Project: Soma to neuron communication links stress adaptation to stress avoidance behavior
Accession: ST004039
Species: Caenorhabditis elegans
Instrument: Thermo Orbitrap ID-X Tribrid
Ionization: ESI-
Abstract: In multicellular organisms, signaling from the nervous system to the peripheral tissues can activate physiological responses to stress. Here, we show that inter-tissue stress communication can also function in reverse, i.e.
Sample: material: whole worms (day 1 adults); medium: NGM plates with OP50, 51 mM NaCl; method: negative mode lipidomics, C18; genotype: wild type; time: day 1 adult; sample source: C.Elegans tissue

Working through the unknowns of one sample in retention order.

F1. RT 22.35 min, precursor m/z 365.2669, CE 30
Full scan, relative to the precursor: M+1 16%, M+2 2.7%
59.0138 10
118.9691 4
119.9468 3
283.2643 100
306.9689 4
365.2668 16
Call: Ion formula probably C20H38NaO4-. Another ion of the same compound would help confirm this. (p = 0.74).
Peak formulas, by exact mass: 59.0138 C2H3O2- | 283.2643 C18H35O2- (C2H3NaO2 lost) | 365.2668 precursor

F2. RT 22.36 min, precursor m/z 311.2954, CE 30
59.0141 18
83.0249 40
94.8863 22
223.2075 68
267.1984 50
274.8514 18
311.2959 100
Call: C20H39O2-; most likely C20H40O2 as [M-H]-. No structure assigned. The spectrum may be mixed.

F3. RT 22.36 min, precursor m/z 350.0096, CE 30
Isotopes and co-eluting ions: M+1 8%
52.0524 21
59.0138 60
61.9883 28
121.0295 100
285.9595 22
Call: Formula candidates: C15H10Cl2N3O3- (86% of fragment height).

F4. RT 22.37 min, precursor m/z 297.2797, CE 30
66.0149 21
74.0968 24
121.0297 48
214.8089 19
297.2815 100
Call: Ion formula probably C19H37O2-. The spectrum may be mixed.

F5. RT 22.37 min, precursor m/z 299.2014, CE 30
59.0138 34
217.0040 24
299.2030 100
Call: Ion formula probably C20H27O2-. This scan alone may not settle the call. (p = 0.88) The spectrum may be mixed.
Peak formulas, by exact mass: 59.0138 C2H3O2- | 299.2030 precursor

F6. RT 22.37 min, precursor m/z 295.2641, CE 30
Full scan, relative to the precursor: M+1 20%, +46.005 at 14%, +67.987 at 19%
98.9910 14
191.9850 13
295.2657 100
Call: Ion formula probably C19H35O2-. This scan alone may not settle the call.

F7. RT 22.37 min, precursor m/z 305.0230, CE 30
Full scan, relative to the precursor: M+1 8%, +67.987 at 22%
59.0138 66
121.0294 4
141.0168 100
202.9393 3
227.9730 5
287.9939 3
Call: Likely salt cluster ion: C8H12O8Na3-. (p = 0.97)

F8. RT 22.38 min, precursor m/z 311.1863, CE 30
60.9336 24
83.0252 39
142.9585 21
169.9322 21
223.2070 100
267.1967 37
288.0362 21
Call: C17H27O5-; most likely C17H28O5 as [M-H]-. No structure assigned. This scan alone may not settle the call. (p = 0.70) The spectrum may be mixed.
Peak formulas, by exact mass: 223.2070 C15H27O- (C2O4 lost) | 267.1967 C16H27O3- (CO2 lost)
Chance of each structure for C17H28O5 [M-H]-: COC(C)(C)CCCC(C)CC=C(C(=O)O)C(C)=CC(=O)O: 0.36 | none of these: 0.64
